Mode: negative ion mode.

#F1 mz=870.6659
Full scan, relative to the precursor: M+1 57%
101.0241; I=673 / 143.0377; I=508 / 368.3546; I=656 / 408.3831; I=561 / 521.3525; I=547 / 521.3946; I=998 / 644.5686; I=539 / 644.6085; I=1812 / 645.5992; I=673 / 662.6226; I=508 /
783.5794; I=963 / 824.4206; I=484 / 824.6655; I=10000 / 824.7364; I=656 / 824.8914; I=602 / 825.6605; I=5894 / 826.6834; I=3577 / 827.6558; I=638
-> Ion formula probably C49H92NO11-. Class: Sphingolipids. Confidence 0.88. Retention 5.5 min. Collision energy 20.
Peaks:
- 101.0241 C4H5O3-
- 368.3546 C23H46NO2-
- 408.3831 C26H50NO2-
- 644.6085 C43H80O3-•
- 645.5992 C46H77O-
- 662.6226 C46H80NO-
- 824.6655 C48H90NO9- loss of CH2O2

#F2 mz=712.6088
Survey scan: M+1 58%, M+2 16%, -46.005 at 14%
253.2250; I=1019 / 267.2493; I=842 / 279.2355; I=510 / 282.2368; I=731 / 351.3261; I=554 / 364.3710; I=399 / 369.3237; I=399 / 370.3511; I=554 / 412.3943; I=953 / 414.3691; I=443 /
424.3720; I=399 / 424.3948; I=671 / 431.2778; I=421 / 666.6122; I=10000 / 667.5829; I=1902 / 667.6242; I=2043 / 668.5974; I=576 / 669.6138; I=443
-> The ion is C42H82NO7-. A better scan would help confirm this. Retention 5.5 min. Collision energy 20.

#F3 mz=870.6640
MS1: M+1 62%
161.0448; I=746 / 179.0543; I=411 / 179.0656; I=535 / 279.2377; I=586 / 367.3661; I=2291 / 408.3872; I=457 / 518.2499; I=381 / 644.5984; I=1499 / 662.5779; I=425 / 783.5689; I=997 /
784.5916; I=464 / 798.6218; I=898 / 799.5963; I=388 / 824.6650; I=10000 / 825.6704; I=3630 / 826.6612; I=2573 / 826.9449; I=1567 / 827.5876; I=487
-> Ion formula probably C49H92NO11-. Confidence 0.72. Retention 5.5 min. Collision energy 20.
Peaks:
- 161.0448 C6H9O5-
- 408.3872 C26H50NO2-
- 644.5984 C42H78NO3-
- 784.5916 C44H82NO10- loss of C5H10O
- 824.6650 C48H90NO9- loss of CH2O2

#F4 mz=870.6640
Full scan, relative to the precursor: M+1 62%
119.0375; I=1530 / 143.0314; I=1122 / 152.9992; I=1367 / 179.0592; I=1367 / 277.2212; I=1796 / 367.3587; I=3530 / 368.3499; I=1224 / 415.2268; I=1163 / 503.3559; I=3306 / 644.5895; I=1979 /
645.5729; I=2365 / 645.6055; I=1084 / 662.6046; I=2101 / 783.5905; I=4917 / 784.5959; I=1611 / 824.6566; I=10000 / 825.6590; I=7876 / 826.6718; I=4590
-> Ion formula probably C49H92NO11-. Retention 5.5 min. Collision energy 20.

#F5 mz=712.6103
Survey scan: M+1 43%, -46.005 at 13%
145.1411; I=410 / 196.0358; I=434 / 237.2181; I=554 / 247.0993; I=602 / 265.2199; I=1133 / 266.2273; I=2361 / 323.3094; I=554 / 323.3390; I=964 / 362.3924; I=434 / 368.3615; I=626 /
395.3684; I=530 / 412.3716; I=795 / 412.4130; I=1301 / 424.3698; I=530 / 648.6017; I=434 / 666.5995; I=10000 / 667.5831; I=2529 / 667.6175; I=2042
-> The ion is C42H82NO7-. A better scan would help confirm this. Retention 5.5 min. Collision energy 20.

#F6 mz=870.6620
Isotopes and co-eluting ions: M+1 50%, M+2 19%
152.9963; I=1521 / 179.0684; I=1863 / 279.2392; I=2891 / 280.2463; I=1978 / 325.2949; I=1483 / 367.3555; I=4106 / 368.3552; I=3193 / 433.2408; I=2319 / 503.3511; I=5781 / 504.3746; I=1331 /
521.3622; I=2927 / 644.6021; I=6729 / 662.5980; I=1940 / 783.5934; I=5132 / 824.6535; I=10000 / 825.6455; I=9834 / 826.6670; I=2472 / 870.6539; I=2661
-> The ion is C49H92NO11-. A better scan would help confirm this. Retention 5.5 min. Collision energy 20.

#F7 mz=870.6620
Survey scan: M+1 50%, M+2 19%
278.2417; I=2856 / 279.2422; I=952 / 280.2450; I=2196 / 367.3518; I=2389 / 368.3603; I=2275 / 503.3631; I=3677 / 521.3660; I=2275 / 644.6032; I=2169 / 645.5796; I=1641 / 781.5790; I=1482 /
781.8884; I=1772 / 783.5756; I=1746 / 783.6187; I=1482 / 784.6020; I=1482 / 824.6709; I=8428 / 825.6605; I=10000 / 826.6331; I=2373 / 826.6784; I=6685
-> The ion is C49H92NO11-. A better scan would help confirm this. Retention 5.5 min. Collision energy 20.

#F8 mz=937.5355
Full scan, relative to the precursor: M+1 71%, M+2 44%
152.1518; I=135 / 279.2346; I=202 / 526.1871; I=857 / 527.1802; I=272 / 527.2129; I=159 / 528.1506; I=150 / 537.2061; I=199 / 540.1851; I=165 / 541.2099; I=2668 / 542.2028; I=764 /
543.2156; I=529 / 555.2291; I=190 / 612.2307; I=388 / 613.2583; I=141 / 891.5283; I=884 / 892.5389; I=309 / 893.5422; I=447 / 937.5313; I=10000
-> Neutral losses: CO2 to 893.5422, CH2O2 to 891.5283. Retention 5.7 min. Collision energy 20.

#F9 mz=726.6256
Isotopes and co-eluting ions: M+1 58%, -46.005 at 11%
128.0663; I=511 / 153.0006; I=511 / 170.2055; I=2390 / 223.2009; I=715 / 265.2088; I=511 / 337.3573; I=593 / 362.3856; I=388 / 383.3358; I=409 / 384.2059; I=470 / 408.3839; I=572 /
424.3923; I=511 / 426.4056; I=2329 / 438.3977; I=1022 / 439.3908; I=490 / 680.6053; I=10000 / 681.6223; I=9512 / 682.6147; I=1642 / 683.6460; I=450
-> The ion is C43H84NO7-. A better scan would help confirm this. Retention 5.7 min. Collision energy 20.

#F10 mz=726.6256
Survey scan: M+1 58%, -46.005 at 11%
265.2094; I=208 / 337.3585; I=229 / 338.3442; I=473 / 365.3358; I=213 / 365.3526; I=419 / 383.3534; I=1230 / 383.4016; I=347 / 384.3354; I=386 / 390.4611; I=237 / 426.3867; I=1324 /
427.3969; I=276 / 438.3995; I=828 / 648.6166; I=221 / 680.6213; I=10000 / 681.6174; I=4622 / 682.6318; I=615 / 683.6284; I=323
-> The ion is C43H84NO7-. A better scan would help confirm this. Confidence 0.95. Retention 5.7 min. Collision energy 20.
Peaks:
- 338.3442 C22H44NO-
- 383.3534 C24H47O3-
- 680.6213 C42H82NO5- loss of CH2O2
- 682.6318 C42H84NO5- loss of CO2

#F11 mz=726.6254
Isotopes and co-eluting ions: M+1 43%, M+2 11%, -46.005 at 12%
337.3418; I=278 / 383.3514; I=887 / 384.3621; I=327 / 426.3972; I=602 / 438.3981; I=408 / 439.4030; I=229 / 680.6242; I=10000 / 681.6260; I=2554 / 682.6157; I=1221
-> The ion is C43H84NO7-. A better scan would help confirm this. Retention 5.7 min. Collision energy 20.

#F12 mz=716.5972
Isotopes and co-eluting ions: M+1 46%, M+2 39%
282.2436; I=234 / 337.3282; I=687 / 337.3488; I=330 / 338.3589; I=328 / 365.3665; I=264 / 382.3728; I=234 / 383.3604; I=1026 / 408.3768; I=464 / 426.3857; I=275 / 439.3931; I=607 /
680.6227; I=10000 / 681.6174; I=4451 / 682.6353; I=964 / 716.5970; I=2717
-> Likely the lipid Cer 42:1;O4 (C42H83NO5, [M+Cl]-). This ion alone may not settle the call. Confidence 0.89. Retention 5.7 min. Collision energy 20.
Peaks:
- 680.6227 C42H82NO5- loss of HCl
- 716.5970 C42H83ClNO5- precursor

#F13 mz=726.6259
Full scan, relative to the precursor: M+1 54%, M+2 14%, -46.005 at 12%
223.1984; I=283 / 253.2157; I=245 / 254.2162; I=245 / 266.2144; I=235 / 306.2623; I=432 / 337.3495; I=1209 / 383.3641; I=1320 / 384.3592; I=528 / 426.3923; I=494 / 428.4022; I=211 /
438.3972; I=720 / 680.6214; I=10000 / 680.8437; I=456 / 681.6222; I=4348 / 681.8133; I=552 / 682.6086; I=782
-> The ion is C43H84NO7-. A better scan would help confirm this. Confidence 0.95. Retention 5.8 min. Collision energy 20.
Peaks:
- 337.3495 C23H45O-
- 438.3972 C27H52NO3-
- 680.6214 C42H82NO5- loss of CH2O2

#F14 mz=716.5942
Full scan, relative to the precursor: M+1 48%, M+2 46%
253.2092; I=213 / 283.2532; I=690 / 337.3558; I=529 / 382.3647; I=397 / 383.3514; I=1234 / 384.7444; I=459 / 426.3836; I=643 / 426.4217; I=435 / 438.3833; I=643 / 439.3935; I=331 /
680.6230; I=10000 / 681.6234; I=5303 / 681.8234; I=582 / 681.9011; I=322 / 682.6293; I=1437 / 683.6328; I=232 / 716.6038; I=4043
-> Likely the lipid Cer 42:1;O4 (C42H83NO5, [M+Cl]-). This ion alone may not settle the call. Confidence 0.79. Retention 5.8 min. Collision energy 20.
Peaks:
- 383.3514 C24H47O3-
- 680.6230 C42H82NO5- loss of HCl
- 716.6038 C42H83ClNO5- precursor

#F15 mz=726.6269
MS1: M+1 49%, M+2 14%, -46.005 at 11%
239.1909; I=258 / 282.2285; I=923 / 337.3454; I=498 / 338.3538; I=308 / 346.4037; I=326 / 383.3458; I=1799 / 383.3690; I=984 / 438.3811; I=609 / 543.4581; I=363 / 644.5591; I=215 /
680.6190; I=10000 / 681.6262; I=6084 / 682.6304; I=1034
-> The ion is C43H84NO7-. A better scan would help confirm this. Confidence 0.95. Retention 5.8 min. Collision energy 20.
Peaks:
- 337.3454 C23H45O-
- 383.3690 C28H47-
- 680.6190 C42H82NO5- loss of CH2O2

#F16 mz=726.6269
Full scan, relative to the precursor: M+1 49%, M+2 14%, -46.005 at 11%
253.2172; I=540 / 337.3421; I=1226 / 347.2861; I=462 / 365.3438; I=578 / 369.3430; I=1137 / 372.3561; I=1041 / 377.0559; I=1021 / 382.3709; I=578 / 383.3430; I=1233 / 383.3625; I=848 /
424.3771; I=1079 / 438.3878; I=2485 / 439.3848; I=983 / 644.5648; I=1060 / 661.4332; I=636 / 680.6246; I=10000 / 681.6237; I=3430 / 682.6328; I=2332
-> Ion formula probably C43H84NO7-. A better scan would help confirm this. Retention 5.8 min. Collision energy 20.

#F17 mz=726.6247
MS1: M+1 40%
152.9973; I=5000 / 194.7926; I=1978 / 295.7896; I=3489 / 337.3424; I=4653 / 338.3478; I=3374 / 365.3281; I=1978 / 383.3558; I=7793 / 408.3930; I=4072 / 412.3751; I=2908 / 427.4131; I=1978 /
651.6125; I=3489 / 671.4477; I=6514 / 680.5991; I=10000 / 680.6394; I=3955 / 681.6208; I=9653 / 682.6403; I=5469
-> The ion is C43H84NO7-. A better scan would help confirm this. Retention 5.8 min. Collision energy 20.

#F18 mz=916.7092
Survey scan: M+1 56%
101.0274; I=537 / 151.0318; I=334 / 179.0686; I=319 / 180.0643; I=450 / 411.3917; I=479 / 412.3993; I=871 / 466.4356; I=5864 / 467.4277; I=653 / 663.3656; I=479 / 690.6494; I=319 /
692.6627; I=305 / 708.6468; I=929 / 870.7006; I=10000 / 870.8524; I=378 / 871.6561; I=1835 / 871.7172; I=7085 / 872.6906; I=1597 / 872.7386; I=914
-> The ion is C51H98NO12-. A better scan would help confirm this. Confidence 0.97. Retention 5.8 min. Collision energy 20.
Peaks:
- 467.4277 C33H55O-
- 708.6468 C44H86NO5-
- 870.7006 C50H96NO10- loss of CH2O2
- 871.6561 C49H91O12- loss of C2H7N

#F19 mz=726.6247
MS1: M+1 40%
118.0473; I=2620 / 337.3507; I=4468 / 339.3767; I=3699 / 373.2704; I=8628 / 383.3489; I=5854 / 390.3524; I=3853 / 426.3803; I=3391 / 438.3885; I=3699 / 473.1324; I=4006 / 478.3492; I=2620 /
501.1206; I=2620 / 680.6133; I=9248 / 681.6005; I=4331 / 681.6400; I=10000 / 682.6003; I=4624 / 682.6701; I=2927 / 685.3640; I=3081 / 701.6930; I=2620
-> Ion formula probably C43H84NO7-. Much of the strong signal is not assigned to this ion. Retention 5.8 min. Collision energy 20.

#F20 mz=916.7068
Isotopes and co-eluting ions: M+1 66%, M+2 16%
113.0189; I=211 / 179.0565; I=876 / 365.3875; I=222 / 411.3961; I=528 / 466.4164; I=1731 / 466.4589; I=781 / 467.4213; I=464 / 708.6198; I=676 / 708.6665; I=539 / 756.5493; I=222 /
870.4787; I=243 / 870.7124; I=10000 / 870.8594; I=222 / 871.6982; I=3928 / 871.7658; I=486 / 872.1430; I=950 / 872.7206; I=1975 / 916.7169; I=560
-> The ion is C51H98NO12-. A better scan would help confirm this. Retention 5.8 min. Collision energy 20.

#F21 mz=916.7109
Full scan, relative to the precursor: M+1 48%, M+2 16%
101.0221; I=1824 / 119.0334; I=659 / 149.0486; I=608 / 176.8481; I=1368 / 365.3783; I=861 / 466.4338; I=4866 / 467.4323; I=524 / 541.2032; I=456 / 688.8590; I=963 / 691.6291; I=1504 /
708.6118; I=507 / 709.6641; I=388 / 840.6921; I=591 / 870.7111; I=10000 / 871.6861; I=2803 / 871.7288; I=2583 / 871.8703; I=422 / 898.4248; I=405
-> Ion formula probably C51H98NO12-. Retention 5.8 min. Collision energy 20.

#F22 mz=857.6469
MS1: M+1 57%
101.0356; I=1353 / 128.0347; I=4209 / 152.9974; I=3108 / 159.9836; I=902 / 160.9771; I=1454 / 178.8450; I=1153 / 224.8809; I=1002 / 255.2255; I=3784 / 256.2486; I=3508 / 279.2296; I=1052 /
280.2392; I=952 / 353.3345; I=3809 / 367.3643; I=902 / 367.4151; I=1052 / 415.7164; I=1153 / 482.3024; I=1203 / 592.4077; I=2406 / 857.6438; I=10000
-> No confident match or formula. Retention 5.9 min. Collision energy 20.

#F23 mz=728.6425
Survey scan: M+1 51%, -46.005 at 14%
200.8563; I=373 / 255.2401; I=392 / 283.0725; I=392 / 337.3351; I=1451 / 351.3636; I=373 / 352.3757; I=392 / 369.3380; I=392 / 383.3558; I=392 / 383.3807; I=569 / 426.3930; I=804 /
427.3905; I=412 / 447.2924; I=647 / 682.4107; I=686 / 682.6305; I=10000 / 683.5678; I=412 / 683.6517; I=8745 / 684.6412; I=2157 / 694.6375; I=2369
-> The ion is C43H86NO7-. A better scan would help confirm this. Retention 5.9 min. Collision energy 20.

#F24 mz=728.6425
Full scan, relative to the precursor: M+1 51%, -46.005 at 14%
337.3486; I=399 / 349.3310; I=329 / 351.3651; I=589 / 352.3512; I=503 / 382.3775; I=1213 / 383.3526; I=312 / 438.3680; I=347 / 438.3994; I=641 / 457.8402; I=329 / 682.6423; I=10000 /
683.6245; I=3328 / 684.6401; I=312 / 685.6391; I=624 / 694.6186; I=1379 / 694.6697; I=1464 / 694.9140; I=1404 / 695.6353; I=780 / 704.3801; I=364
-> The ion is C43H86NO7-. A better scan would help confirm this. Retention 5.9 min. Collision energy 20.

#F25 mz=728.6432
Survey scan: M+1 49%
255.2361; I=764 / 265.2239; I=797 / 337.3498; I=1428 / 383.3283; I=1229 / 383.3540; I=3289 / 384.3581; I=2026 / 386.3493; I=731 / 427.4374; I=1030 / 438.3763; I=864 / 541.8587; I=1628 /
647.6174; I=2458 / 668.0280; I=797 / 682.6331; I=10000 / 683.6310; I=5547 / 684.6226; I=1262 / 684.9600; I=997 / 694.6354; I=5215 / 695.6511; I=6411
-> Ion formula probably C43H86NO7-. A better scan would help confirm this. Retention 5.9 min. Collision energy 20.

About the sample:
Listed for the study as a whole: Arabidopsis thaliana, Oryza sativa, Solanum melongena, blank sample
Mass spectrometer: Waters XEVO-G2QTOF
Dataset: A lipidome atlas in MS-DIAL 4 (Plants study)
